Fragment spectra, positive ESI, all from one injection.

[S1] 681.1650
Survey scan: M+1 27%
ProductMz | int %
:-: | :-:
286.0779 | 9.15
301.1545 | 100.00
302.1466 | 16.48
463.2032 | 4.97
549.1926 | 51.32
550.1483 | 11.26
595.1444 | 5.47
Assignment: Best ion formula, uncertain: C30H33O18+. This scan alone may not settle the call. Much of the strong signal is not assigned to this ion. It comes off at 48.7 min. Collision energy 35.

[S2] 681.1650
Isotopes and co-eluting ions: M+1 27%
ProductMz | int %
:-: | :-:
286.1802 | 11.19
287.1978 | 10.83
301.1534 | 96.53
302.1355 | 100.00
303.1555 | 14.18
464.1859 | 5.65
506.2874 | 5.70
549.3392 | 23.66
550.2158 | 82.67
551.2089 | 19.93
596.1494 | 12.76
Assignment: Best ion formula, uncertain: C30H33O18+. This scan alone may not settle the call. Much of the strong signal is not assigned to this ion. It comes off at 48.8 min. Collision energy 35.

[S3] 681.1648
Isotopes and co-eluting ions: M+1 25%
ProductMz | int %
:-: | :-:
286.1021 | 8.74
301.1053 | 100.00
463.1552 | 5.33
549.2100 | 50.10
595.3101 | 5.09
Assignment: Best ion formula, uncertain: C30H33O18+. This scan alone may not settle the call. It comes off at 48.8 min. Collision energy 35.

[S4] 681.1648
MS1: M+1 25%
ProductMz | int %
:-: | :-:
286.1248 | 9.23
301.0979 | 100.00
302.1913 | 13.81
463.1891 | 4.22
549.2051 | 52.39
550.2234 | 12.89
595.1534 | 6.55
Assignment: Best ion formula, uncertain: C30H33O18+. This scan alone may not settle the call. Much of the strong signal is not assigned to this ion. It comes off at 48.8 min. Collision energy 35.

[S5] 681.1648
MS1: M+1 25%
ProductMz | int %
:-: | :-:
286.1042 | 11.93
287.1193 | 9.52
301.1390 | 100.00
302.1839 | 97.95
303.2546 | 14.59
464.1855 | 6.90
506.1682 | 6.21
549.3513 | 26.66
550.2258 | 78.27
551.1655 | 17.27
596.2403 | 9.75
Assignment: Best ion formula, uncertain: C30H33O18+. This scan alone may not settle the call. Much of the strong signal is not assigned to this ion. It comes off at 48.8 min. Collision energy 35.

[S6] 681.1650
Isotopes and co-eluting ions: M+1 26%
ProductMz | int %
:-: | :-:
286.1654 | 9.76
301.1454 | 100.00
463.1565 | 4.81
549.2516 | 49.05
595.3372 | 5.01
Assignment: Best ion formula, uncertain: C30H33O18+. This scan alone may not settle the call. It comes off at 48.8 min. Collision energy 35.

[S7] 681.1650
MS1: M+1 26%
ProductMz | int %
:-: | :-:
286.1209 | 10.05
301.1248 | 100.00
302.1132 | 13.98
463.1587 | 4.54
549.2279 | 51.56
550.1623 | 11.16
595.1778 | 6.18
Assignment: Best ion formula, uncertain: C30H33O18+. This scan alone may not settle the call. It comes off at 48.8 min. Collision energy 35.

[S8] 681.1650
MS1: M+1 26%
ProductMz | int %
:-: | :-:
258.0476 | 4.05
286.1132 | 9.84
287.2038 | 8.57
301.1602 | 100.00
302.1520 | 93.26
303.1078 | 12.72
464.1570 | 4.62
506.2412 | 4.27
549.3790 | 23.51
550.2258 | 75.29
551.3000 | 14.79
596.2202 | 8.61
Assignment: Best ion formula, uncertain: C30H33O18+. This scan alone may not settle the call. It comes off at 48.8 min. Collision energy 35.

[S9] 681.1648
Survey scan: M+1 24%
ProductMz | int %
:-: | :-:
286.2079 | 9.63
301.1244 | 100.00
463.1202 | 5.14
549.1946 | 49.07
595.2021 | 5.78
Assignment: Best ion formula, uncertain: C30H33O18+. This scan alone may not settle the call. It comes off at 48.8 min. Collision energy 35.

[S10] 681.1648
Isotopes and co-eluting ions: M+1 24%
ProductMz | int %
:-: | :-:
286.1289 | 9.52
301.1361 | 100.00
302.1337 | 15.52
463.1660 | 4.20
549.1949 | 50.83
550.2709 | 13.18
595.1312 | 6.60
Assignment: Best ion formula, uncertain: C30H33O18+. This scan alone may not settle the call. Much of the strong signal is not assigned to this ion. It comes off at 48.8 min. Collision energy 35.

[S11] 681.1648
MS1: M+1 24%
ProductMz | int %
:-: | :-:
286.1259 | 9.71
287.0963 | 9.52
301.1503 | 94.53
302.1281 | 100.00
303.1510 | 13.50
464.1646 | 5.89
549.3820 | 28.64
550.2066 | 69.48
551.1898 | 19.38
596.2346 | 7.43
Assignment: Best ion formula, uncertain: C30H33O18+. This scan alone may not settle the call. It comes off at 48.8 min. Collision energy 35.

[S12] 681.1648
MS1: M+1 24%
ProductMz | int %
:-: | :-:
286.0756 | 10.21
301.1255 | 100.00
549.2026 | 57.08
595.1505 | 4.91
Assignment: Best ion formula, uncertain: C30H33O18+. This scan alone may not settle the call. It comes off at 48.8 min. Collision energy 35.

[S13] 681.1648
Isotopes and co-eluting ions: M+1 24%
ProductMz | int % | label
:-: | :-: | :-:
286.1035 | 8.87 | 
301.1296 | 100.00 | C14H21O7+
302.1522 | 15.30 | C18H22O4+•
463.1370 | 4.20 | C26H23O8+
549.1990 | 54.00 | C27H33O12+
550.1714 | 11.58 | 
595.1697 | 5.53 | 
Assignment: Best ion formula, uncertain: C30H33O18+. This scan alone may not settle the call. It comes off at 48.9 min. Collision energy 35.
Candidates for C30H32O18 [M+H]+, with the chance of each: Chrysoeriol 7-O-(6''-malonyl-apiosyl-glucoside), COc1cc(-c2cc(=O)c3c(O)cc(OC4OC(COC(=O)CC(=O)O)C(O)C(O)C4OC4OCC(O)(CO)C4O)cc3o2)ccc1O (11%); COC(=O)C1OC(OC2C(Oc3cc(O)c4c(=O)cc(-c5ccc(OC)c(O)c5)oc4c3)OC(C(=O)OC)C(O)C2O)C(O)C(O)C1O (3%); other (86%)

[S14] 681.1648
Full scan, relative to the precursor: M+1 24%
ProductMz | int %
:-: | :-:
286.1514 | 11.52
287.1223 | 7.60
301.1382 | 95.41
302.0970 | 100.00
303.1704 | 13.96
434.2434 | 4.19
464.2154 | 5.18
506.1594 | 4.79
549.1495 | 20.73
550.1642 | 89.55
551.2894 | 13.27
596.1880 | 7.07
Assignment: Best ion formula, uncertain: C30H33O18+. This scan alone may not settle the call. It comes off at 48.9 min. Collision energy 35.

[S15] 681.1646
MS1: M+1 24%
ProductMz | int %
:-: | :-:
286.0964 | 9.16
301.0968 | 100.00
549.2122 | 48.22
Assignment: Best ion formula, uncertain: C30H33O18+. This scan alone may not settle the call. Much of the strong signal is not assigned to this ion. It comes off at 48.9 min. Collision energy 35.

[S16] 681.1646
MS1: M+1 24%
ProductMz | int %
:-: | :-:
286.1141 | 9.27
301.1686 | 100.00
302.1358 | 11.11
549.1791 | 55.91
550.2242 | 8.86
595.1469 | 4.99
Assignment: Best ion formula, uncertain: C30H33O18+. This scan alone may not settle the call. Much of the strong signal is not assigned to this ion. It comes off at 48.9 min. Collision energy 35.

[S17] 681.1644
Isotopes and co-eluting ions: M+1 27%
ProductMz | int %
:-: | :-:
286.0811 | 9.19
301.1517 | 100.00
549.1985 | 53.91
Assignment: Best ion formula, uncertain: C30H33O18+. This scan alone may not settle the call. It comes off at 48.9 min. Collision energy 35.

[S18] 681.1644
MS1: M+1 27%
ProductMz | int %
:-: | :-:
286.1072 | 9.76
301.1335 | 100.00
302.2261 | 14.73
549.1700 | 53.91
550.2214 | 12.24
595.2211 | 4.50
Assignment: Best ion formula, uncertain: C30H33O18+. This scan alone may not settle the call. Much of the strong signal is not assigned to this ion. It comes off at 48.9 min. Collision energy 35.

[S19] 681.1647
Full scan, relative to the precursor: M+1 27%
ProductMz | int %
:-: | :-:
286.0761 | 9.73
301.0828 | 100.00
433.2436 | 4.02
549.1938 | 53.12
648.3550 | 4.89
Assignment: Best ion formula, uncertain: C30H33O18+. This scan alone may not settle the call. Much of the strong signal is not assigned to this ion. It comes off at 48.9 min. Collision energy 35.

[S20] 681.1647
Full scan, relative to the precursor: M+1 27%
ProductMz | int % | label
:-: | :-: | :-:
286.0815 | 8.44 | 
301.1424 | 100.00 | C18H21O4+
302.1381 | 13.18 | 
433.2010 | 4.11 | 
549.1390 | 53.61 | C29H25O11+
550.1462 | 13.11 | C29H26O11+•
Assignment: Best ion formula, uncertain: C30H33O18+. This scan alone may not settle the call. It comes off at 48.9 min. Collision energy 35.
Candidates for C30H32O18 [M+H]+, with the chance of each: Chrysoeriol 7-O-(6''-malonyl-apiosyl-glucoside), COc1cc(-c2cc(=O)c3c(O)cc(OC4OC(COC(=O)CC(=O)O)C(O)C(O)C4OC4OCC(O)(CO)C4O)cc3o2)ccc1O (11%); COC(=O)C1OC(OC2C(Oc3cc(O)c4c(=O)cc(-c5ccc(OC)c(O)c5)oc4c3)OC(C(=O)OC)C(O)C2O)C(O)C(O)C1O (3%); other (86%)

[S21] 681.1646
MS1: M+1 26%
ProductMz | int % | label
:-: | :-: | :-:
286.1669 | 10.22 | 
301.1234 | 100.00 | C21H17O2+
549.1675 | 54.10 | 
648.3658 | 4.30 | 
Assignment: Best ion formula, uncertain: C30H33O18+. This scan alone may not settle the call. It comes off at 48.9 min. Collision energy 35.
Candidates for C30H32O18 [M+H]+, with the chance of each: Chrysoeriol 7-O-(6''-malonyl-apiosyl-glucoside), COc1cc(-c2cc(=O)c3c(O)cc(OC4OC(COC(=O)CC(=O)O)C(O)C(O)C4OC4OCC(O)(CO)C4O)cc3o2)ccc1O (11%); COC(=O)C1OC(OC2C(Oc3cc(O)c4c(=O)cc(-c5ccc(OC)c(O)c5)oc4c3)OC(C(=O)OC)C(O)C2O)C(O)C(O)C1O (3%); other (86%)

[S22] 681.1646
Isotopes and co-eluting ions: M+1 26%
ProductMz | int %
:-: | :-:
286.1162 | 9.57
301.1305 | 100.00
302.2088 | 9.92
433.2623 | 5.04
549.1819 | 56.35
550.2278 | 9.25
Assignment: Best ion formula, uncertain: C30H33O18+. This scan alone may not settle the call. It comes off at 49.0 min. Collision energy 35.

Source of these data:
Listed for the study as a whole: Petroselinum crispum, blank sample
Instrument: LTQ-FT (Thermo Fisher Scientific)
Run details: tissue: root; cultivar: Paramount; organism: Petroselinum crispum; treatment: cultivation shelf grown, 34S labeled
Data set: LC-MS analysis of parsley
